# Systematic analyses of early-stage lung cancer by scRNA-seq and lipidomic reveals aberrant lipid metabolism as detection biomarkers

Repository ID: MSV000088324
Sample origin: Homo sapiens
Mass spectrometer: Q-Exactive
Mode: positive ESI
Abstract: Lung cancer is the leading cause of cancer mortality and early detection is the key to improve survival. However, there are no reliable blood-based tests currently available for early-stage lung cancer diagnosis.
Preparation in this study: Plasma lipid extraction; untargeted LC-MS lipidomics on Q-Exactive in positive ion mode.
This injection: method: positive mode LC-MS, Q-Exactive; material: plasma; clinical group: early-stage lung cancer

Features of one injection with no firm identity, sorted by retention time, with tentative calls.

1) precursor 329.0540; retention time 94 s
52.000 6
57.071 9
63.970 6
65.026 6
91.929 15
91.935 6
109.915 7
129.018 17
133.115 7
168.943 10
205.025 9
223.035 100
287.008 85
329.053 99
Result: Precursor loses C3H6 to 287.008. Formula candidates: C12H14N2O7P+ (73% of fragment height); C13H14ClN2O6+ (68% of fragment height). The first would be C12H13N2O7P as [M+H]+. Assuming C12H14N2O7P+: peaks explained: 287.008 C9H8N2O7P+, 129.018 C5H5O4+, 57.071 C4H9+. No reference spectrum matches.

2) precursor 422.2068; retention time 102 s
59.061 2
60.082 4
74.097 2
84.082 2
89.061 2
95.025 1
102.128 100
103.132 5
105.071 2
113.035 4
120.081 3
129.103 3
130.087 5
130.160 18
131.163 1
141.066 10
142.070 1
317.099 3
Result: Formula candidates: C24H28N3O4+ (85% of fragment height). The first would be C24H27N3O4 as [M+H]+. Assuming C24H28N3O4+: main product ions: 141.066 C6H9N2O2+, 130.160 C8H20N+, 130.087 C6H12NO2+, 102.128 C6H16N+, 60.082 C3H10N+. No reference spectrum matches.

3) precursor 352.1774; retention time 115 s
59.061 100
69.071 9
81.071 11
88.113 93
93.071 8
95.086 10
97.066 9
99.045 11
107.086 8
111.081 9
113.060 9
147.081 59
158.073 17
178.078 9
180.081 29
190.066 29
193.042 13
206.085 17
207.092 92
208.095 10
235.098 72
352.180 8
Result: Tentative composition C19H22N5O2+. Estimated probability 0.51.
Annotated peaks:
- 59.061: C2H7N2+
- 69.071: C5H9+
- 81.071: C6H9+
- 88.113: C5H14N+
- 93.071: C7H9+
- 95.086: C7H11+
- 97.066: C6H9O+
- 99.045: C5H7O2+
- 107.086: C8H11+
- 111.081: C7H11O+
- 113.060: C6H9O2+
- 147.081: C10H11O+
- 158.073: C9H8N3+ (C10H14N2O2 lost)
- 180.081: C13H10N+ (C6H12N4O2 lost)
- 190.066: C14H8N+ (C5H14N4O2 lost)
- 207.092: C14H11N2+ (C5H11N3O2 lost)
- 235.098: C14H11N4+ (C5H11NO2 lost)
- 352.180: C19H22N5O2+ (precursor)
Candidates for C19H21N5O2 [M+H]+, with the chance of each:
- 0.44 CC(C)C(NCc1ccc(-c2ccccc2-c2nn[nH]n2)cc1)C(=O)O
- 0.56 not listed

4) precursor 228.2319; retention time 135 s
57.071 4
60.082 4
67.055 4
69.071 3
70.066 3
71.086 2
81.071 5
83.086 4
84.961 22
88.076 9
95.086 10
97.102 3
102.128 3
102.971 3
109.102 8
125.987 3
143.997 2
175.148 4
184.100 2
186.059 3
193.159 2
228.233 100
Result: Ion C14H30NO+, likely [M+H]+ of C14H29NO; structure open. Estimated probability 0.83.
Annotated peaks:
- 57.071: C4H9+ (C10H21NO lost)
- 60.082: C3H10N+ (C11H20O lost)
- 67.055: C5H7+ (C9H23NO lost)
- 69.071: C5H9+ (C9H21NO lost)
- 70.066: C4H8N+ (C10H22O lost)
- 71.086: C5H11+ (C9H19NO lost)
- 81.071: C6H9+ (C8H21NO lost)
- 83.086: C6H11+ (C8H19NO lost)
- 88.076: C4H10NO+ (C10H20 lost)
- 95.086: C7H11+ (C7H19NO lost)
- 97.102: C7H13+ (C7H17NO lost)
- 102.128: C6H16N+ (C8H14O lost)
- 109.102: C8H13+ (C6H17NO lost)
- 228.233: C14H30NO+ (precursor)
Candidates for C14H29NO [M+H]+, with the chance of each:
- 0.11 Tetradecanamide, CCCCCCCCCCCCCC(N)=O
- 0.03 N-dodecylacetamide, CCCCCCCCCCCCNC(C)=O
- 0.86 not listed

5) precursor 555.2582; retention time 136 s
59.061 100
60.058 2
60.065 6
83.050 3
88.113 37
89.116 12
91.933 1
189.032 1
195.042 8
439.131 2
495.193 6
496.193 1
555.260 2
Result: By mass alone: 88.113 C5H14N+, 59.061 C2H7N2+. No formula scored well. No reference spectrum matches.

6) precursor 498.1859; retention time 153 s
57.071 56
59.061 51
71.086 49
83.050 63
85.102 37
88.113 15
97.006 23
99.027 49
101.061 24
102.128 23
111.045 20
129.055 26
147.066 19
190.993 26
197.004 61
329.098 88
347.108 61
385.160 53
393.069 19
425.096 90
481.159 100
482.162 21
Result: By mass alone: 102.128 C6H16N+, 88.113 C5H14N+, 85.102 C6H13+, 71.086 C5H11+, 59.061 C2H7N2+, 57.071 C4H9+. Formula candidates: C29H28N3O3S+ (93% of fragment height). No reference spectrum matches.

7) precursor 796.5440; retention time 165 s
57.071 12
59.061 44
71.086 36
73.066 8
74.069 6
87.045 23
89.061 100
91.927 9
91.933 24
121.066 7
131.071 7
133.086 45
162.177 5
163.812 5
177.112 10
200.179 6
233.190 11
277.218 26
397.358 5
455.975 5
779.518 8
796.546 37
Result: Tentative composition C40H78NO14+. Estimated probability 0.51.
Annotated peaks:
- 57.071: C4H9+
- 71.086: C5H11+
- 73.066: C4H9O+
- 87.045: C4H7O2+
- 89.061: C4H9O2+
- 121.066: C8H9O+
- 131.071: C6H11O3+
- 133.086: C6H13O3+
- 177.112: C8H17O4+
- 233.190: C16H25O+
- 277.218: C18H29O2+
- 779.518: C40H75O14+ (NH3 lost)
- 796.546: C40H78NO14+ (precursor)
Candidates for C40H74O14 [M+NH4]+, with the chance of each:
- 0.29 CCCCCCCCc1ccc(OCCOCCOCCOCCOCCOCCOCCOCCOCCOCCOCCOCCOCCO)cc1
- 0.71 not listed

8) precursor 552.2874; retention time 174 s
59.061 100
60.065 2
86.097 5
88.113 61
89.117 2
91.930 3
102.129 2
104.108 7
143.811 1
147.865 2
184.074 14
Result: By mass alone: 104.108 C5H14NO+, 88.113 C5H14N+, 86.097 C5H12N+, 59.061 C2H7N2+. No formula scored well. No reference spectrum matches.

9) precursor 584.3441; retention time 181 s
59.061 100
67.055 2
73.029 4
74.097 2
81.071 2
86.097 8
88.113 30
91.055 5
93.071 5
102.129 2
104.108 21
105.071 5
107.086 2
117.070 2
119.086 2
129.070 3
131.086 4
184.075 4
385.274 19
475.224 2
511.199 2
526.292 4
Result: By mass alone: 104.108 C5H14NO+, 88.113 C5H14N+, 86.097 C5H12N+, 59.061 C2H7N2+. Commonly read as 104.108 (choline), though other structures fit. No formula scored well. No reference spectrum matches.

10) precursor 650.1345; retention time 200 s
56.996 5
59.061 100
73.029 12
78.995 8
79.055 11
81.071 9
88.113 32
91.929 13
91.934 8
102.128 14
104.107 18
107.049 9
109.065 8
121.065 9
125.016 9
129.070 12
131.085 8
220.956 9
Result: By mass alone: 129.070 C10H9+, 104.107 C5H14NO+, 102.128 C6H16N+, 88.113 C5H14N+, 81.071 C6H9+, 79.055 C6H7+, 73.029 C3H5O2+, 59.061 C2H7N2+, 56.996 C2HO2+. Commonly read as 104.107 (choline), though other structures fit. Formula candidates: C20H34N3O17P2+ (90% of fragment height). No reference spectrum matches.

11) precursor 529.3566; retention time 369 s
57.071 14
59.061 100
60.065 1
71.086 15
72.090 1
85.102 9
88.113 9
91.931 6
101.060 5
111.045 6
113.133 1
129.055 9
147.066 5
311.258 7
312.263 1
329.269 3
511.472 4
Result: By mass alone: 88.113 C5H14N+, 85.102 C6H13+, 71.086 C5H11+, 59.061 C2H7N2+, 57.071 C4H9+. No formula scored well. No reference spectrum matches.

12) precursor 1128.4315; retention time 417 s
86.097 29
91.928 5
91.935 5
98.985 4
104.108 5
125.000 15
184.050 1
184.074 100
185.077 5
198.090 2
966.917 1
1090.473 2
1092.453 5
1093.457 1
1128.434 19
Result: By mass alone: 104.108 C5H14NO+, 86.097 C5H12N+. No formula scored well. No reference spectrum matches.

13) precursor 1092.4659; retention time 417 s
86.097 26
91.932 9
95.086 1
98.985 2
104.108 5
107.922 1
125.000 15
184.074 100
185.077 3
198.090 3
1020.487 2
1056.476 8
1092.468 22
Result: By mass alone: 104.108 C5H14NO+, 86.097 C5H12N+. No formula scored well. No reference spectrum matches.

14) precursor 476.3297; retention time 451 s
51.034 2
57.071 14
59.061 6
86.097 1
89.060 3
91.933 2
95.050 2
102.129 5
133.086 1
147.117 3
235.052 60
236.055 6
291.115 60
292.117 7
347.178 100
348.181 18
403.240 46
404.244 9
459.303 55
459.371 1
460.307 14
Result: [M+NH4]+ of C28H43O3P; best candidate, uncertain: bis(2,4-ditert-butylphenyl) hydrogen phosphite, CC(C)(C)c1ccc(OP(O)Oc2ccc(C(C)(C)C)cc2C(C)(C)C)c(C(C)(C)C)c1. Class: Benzene and substituted derivatives. Estimated probability 0.58.
Annotated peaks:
- 57.071: C4H9+
- 235.052: C12H12O3P+
- 291.115: C16H20O3P+ (C12H27N lost)
- 347.178: C20H28O3P+ (C8H19N lost)
- 403.240: C24H36O3P+ (C4H11N lost)
- 459.303: C28H44O3P+ (NH3 lost)
Candidates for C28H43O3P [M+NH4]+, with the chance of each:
- 0.58 bis(2,4-ditert-butylphenyl) hydrogen phosphite, CC(C)(C)c1ccc(OP(O)Oc2ccc(C(C)(C)C)cc2C(C)(C)C)c(C(C)(C)C)c1
- 0.42 not listed

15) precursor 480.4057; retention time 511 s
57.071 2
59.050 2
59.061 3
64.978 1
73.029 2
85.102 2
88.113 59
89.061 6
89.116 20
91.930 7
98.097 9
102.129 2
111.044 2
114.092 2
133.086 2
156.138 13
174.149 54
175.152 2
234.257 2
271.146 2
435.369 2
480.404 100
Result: Tentative composition C27H55NNaO4+. Another ion of the same compound would help confirm this. Estimated probability 0.74.
Annotated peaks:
- 88.113: C5H14N+
- 98.097: C6H12N+
- 156.138: C9H18NO+
- 174.149: C9H20NO2+
- 480.404: C27H55NNaO4+ (precursor)

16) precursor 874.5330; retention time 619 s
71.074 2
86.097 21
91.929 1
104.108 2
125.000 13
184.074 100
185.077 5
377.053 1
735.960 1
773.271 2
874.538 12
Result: Tentative composition C48H77NO11P+. Class: Glycerophospholipids. Estimated probability 0.68.
Annotated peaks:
- 86.097: C5H12N+
- 125.000: C2H6O4P+
- 874.538: C48H77NO11P+ (precursor)

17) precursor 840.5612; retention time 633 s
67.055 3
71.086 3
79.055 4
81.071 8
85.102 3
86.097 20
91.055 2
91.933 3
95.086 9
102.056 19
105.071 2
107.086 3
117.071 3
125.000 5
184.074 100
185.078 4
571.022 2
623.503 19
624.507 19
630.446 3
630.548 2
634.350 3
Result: Tentative composition C49H79NO8P+.
Annotated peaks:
- 79.055: C6H7+
- 81.071: C6H9+
- 86.097: C5H12N+
- 95.086: C7H11+
- 102.056: C4H8NO2+
- 125.000: C2H6O4P+

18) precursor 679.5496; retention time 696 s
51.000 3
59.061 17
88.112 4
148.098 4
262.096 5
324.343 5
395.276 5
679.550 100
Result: By mass alone: 148.098 C6H14NO3+, 88.112 C5H14N+, 59.061 C2H7N2+. No formula scored well. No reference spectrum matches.

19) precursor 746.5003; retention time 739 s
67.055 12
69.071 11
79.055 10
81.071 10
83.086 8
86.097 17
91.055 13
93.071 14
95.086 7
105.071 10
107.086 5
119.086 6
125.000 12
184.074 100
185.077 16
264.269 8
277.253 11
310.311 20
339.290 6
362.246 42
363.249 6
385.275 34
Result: By mass alone: 119.086 C9H11+, 107.086 C8H11+, 105.071 C8H9+, 95.086 C7H11+, 93.071 C7H9+, 91.055 C7H7+, 86.097 C5H12N+, 83.086 C6H11+, 81.071 C6H9+, 79.055 C6H7+, 69.071 C5H9+, 67.055 C5H7+. No formula scored well. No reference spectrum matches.

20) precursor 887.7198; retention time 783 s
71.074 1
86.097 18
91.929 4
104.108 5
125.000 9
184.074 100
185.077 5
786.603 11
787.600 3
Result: By mass alone: 104.108 C5H14NO+, 86.097 C5H12N+. No formula scored well. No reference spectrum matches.

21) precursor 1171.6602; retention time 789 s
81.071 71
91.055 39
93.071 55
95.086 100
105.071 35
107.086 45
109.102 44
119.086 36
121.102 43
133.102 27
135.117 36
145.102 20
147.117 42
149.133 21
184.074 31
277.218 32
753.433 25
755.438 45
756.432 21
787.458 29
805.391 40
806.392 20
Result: By mass alone: 133.102 C10H13+, 121.102 C9H13+, 119.086 C9H11+, 109.102 C8H13+, 107.086 C8H11+, 105.071 C8H9+, 95.086 C7H11+, 93.071 C7H9+, 91.055 C7H7+, 81.071 C6H9+. Commonly read as 91.055 (benzyl or tropylium), though other structures fit. No formula scored well. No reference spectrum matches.

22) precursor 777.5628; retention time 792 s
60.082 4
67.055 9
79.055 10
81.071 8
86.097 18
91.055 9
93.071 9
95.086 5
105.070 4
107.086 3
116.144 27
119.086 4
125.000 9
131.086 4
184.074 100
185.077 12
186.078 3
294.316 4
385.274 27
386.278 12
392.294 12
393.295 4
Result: Tentative composition C45H79NO7P+. What was isolated is the M+1 isotope of that ion. Estimated probability 0.81.
